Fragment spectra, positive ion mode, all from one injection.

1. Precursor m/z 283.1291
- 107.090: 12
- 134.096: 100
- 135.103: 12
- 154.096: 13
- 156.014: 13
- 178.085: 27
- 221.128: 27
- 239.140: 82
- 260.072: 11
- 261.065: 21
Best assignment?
Precursor loses CO2 to 239.140. By mass alone: 135.103 C6H15O3+. Candidate ion formulas, none certain: C13H19N2O5+ (score 0.27, explains 52%). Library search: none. It comes off at 4.1 min.

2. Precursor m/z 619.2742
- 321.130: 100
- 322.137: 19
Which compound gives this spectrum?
Tentative composition C30H44NaO12+. This scan alone may not settle the call. Estimated probability 0.84. It comes off at 4.3 min.

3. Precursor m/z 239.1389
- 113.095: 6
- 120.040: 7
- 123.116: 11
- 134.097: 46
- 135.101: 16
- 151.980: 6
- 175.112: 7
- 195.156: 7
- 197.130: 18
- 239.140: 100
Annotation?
Precursor loses C2H2O to 197.130. Candidate ion formulas, none certain: C12H19N2O3+ (score 0.81, explains 53%). The first would be C12H18N2O3 as [M+H]+. Under C12H19N2O3+: assigned ions: 197.130 C10H17N2O2+, 134.097 C9H12N+, 123.116 C9H15+. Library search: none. It comes off at 4.1 min.

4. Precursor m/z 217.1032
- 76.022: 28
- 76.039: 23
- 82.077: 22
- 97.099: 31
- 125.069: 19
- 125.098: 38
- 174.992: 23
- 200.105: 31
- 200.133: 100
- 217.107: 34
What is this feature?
By mass alone: 125.098 C8H13O+. No confident formula. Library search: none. It comes off at 4.1 min.

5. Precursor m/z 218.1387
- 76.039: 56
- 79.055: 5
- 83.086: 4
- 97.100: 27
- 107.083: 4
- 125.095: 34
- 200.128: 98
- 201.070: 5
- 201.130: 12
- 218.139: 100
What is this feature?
Precursor loses H2O to 200.128. By mass alone: 76.039 C2H6NO2+. No confident formula. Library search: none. It comes off at 4.1 min.

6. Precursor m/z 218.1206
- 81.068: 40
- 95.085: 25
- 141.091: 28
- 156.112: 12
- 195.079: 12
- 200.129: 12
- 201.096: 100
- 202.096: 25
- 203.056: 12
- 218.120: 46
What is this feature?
Tentative composition C10H20NO2S+. Estimated probability 0.60. It comes off at 4.0 min.
Peak formulas, by exact mass: m/z 218.120 C10H20NO2S+ (precursor); m/z 201.096 C10H17O2S+ (NH3 lost); m/z 141.091 C8H13O2+ (C2H7NS lost); m/z 95.085 C7H11+

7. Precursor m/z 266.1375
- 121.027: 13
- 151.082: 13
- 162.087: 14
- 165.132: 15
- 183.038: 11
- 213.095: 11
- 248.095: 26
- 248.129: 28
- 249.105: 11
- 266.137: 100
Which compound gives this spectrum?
Tentative composition C14H20NO4+. This scan alone may not settle the call. It comes off at 3.9 min.

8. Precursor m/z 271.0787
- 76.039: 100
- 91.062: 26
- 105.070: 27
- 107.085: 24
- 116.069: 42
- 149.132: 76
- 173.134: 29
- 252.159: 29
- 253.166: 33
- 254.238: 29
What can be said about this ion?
By mass alone: 105.070 C8H9+, 76.039 C2H6NO2+. No confident formula. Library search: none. It comes off at 4.1 min.

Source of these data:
Organism or sample type: Mus musculus
Instrument: Bruker impact HD (Q-TOF)
Sample: time: embryonic day 17.5; material: urine
Dataset: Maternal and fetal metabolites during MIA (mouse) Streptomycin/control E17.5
Keywords: microbiome, fetomaternal, pregnancy, antibiotics
